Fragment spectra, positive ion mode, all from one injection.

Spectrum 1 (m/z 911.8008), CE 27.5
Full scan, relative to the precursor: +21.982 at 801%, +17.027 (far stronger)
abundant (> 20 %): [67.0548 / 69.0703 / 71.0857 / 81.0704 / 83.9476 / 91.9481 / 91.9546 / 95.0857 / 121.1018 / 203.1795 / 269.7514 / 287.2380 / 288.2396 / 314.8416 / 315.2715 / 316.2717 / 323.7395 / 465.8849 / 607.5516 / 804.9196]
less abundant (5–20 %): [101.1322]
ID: Best ion formula, uncertain: C59H105O6+. What was isolated is the M+2 isotope of that ion. Retention time: 21.0 min.

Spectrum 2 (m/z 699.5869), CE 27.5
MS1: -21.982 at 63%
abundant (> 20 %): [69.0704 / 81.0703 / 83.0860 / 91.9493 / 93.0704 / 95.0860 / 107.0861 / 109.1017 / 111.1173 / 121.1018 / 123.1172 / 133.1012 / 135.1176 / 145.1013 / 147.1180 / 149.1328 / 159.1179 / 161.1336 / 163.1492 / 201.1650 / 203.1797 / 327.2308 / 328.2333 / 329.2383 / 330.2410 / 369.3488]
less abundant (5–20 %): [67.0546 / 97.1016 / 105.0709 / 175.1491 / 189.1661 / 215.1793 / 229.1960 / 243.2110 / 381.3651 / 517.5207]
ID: Best ion formula, uncertain: C45H79O5+. Retention time: 21.3 min.
Annotated peaks: 67.0546 C5H7+ | 69.0704 C5H9+ | 81.0703 C6H9+ | 83.0860 C6H11+ | 93.0704 C7H9+ | 95.0860 C7H11+ | 97.1016 C7H13+ | 105.0709 C8H9+ | 107.0861 C8H11+ | 109.1017 C8H13+ | 111.1173 C8H15+ | 121.1018 C9H13+ | 123.1172 C9H15+ | 133.1012 C10H13+ | 135.1176 C10H15+ | 145.1013 C11H13+ | 147.1180 C11H15+ | 149.1328 C11H17+ | 159.1179 C12H15+ | 161.1336 C12H17+ | 163.1492 C12H19+ | 175.1491 C13H19+ | 201.1650 C15H21+ | 203.1797 C15H23+ | 215.1793 C16H23+ | 229.1960 C17H25+ | 243.2110 C18H27+ | 327.2308 C22H31O2+

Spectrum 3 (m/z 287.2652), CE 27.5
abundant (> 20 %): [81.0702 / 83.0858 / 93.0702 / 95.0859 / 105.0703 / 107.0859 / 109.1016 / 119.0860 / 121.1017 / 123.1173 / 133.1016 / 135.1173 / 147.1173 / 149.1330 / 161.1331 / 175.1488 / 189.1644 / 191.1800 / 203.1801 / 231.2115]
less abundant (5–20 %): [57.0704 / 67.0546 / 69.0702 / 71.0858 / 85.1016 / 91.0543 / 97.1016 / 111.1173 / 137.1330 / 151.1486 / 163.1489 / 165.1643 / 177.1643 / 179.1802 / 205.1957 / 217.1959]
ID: Fragments with one fitting formula: 85.1016 C6H13+, 83.0858 C6H11+, 81.0702 C6H9+, 71.0858 C5H11+, 69.0702 C5H9+, 67.0546 C5H7+, 57.0704 C4H9+. Formula: undetermined. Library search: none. The spectrum may be mixed. Retention time: 21.6 min.

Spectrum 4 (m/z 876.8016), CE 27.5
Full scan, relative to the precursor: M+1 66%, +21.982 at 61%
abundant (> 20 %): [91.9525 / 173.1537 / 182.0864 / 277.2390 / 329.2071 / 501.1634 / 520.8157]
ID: Best ion formula, uncertain: C55H106NO6+. Some main peaks are unassigned, so the spectrum may be mixed. Retention time: 29.7 min.

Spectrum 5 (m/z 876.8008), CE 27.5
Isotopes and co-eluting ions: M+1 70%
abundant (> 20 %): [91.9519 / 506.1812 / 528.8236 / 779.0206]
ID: Best ion formula, uncertain: C55H106NO6+. Some main peaks are unassigned, so the spectrum may be mixed. Retention time: 33.8 min.

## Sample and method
Acquired on: Thermo Q Exactive Orbitrap
Run type: pooled QC
Sample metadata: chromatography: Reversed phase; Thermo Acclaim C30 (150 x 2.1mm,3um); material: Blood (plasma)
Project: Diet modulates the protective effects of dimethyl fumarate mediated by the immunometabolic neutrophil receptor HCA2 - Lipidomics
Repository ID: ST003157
